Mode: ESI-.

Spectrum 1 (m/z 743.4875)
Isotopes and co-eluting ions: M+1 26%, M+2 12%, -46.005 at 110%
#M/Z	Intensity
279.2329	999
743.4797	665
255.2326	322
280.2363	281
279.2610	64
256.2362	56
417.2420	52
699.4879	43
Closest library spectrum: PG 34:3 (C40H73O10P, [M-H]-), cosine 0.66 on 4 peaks; too weak to name it. No confident formula. Elutes at 14.2 min. Energy setting: 21.5.

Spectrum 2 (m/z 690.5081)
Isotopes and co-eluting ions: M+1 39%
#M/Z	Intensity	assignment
690.5082	999	C37H73NO8P- precursor
255.2323	290	C16H31O2-
219.1773	66
434.2682	49	C21H41NO6P-
435.8651	38
219.1590	38
142.1629	34
227.9312	34
65.8830	28
66.9207	27
A weak lead: PE 32:0, C37H74NO8P, [M-H]-. Elutes at 12.7 min. Energy setting: 21.5.

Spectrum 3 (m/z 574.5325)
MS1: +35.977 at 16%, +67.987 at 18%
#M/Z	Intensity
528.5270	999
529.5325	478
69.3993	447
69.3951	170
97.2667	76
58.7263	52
Likely inorganic or metal-containing ion. A better scan would help confirm this. Elutes at 14.1 min. Energy setting: 21.5.

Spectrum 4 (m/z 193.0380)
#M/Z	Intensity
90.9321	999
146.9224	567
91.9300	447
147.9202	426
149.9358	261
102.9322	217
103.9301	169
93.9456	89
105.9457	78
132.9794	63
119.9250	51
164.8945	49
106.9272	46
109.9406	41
Likely inorganic or metal-containing ion. The spectrum may be mixed. Elutes at 13.7 min. Energy setting: 21.5.

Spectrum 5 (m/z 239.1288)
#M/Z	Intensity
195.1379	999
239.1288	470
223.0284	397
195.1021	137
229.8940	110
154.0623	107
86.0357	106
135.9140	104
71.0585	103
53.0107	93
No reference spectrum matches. No confident formula. Mass differences fit CO2 to 195.1379. Elutes at 15.7 min. Energy setting: 21.5.

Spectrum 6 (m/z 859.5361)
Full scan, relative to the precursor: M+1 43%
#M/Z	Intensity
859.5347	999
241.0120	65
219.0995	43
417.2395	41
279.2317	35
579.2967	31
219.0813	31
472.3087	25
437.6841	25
Ion C45H80O13P-, likely [M-H]- of C45H81O13P; structure open. Elutes at 12.7 min. Energy setting: 21.5.

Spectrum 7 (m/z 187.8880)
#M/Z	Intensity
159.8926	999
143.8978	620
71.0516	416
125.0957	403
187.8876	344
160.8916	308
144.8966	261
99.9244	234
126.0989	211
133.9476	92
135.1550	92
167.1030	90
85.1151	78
Likely inorganic or metal-containing ion. Elutes at 13.3 min. Energy setting: 21.5.

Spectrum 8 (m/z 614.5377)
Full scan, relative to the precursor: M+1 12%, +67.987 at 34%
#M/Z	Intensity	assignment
568.5300	999	C35H70NO4- (loss of CH2O2)
518.3297	65
162.1107	52
144.9225	52
518.4767	46
281.2814	46
337.8010	41
Ion formula probably C36H72NO6-. Likely class: Sphingolipids. Elutes at 15.1 min. Energy setting: 21.5.

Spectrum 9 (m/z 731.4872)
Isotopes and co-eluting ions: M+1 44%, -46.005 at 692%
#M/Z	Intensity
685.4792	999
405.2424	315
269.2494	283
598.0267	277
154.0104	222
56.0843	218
The ion is C39H72O10P-. Elutes at 15.0 min. Energy setting: 21.5.

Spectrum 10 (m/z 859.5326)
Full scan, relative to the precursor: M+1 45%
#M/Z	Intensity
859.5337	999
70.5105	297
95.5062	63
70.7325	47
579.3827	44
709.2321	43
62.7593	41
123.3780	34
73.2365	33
The ion is C45H80O13P-. A better scan would help confirm this. Elutes at 13.0 min. Energy setting: 21.5.

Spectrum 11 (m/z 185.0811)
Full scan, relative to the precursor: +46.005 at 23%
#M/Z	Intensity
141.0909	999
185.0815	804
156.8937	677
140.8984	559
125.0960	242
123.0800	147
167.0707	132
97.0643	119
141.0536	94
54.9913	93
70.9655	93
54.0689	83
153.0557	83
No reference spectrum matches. No confident formula. Mass differences fit H2O to 167.0707, CO2 to 141.0909. Elutes at 14.7 min. Energy setting: 21.5.

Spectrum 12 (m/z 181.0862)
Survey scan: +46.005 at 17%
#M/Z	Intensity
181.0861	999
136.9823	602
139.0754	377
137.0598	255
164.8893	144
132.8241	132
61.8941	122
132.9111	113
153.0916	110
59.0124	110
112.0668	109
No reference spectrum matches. No confident formula. Mass differences fit CO to 153.0916, C2H2O to 139.0754. Elutes at 12.9 min. Energy setting: 21.5.

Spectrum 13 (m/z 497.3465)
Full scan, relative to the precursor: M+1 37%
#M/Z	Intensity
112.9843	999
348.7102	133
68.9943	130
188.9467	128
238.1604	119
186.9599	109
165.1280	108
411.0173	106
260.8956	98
Ion formula probably C26H50NaO7-. Another ion of the same compound would help confirm this. Elutes at 12.9 min. Energy setting: 21.5.

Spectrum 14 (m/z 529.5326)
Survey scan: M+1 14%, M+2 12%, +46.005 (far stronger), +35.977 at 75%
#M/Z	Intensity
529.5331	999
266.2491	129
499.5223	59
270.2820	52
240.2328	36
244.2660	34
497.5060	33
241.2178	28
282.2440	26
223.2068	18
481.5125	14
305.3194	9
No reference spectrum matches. No confident formula. Mass differences fit CH2O to 499.5223, CH4O to 497.5060. Elutes at 14.1 min. Energy setting: 21.5.

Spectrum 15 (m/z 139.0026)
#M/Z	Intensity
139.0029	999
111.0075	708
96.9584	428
Likely inorganic or metal-containing ion. A better scan would help confirm this. Elutes at 15.7 min. Energy setting: 21.5.

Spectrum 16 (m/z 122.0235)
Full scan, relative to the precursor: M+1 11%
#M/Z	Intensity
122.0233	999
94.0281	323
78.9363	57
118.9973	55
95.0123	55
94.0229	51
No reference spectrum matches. No confident formula. Mass differences fit HCN to 95.0123, CO to 94.0281. Elutes at 15.3 min. Energy setting: 21.5.

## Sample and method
Sample origin: Solanum lycopersicum
MS platform: Thermo Q Exactive Plus Orbitrap
Study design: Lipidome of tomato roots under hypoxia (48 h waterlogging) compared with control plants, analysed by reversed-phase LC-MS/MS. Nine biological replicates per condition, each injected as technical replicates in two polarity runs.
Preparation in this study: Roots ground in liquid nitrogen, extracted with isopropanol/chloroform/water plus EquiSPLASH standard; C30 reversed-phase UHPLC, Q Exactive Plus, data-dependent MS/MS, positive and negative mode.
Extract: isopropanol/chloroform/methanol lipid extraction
Material: roots
Treatment: hypoxia (48 h waterlogging)
Method: C30 reversed phase, negative mode
Strain: Moneymaker
Project: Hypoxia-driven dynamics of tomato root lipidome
